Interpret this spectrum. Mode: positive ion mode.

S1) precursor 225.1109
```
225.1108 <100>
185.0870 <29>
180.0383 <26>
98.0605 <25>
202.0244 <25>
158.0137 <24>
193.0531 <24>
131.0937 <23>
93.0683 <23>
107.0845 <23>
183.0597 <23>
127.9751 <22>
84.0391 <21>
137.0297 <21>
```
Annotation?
Best ion formula, uncertain: C12H17O4+. The call may need more than this one scan. Much of the strong signal is not assigned to this ion. It comes off at 0.8 min.

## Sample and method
Listed for the study as a whole: Homo sapiens, environmental samples
Acquired on: maXis
Preparation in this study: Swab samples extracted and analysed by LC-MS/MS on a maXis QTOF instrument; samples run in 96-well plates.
This injection: material: house wall surface
Data set: Amazon skin and environmental samples
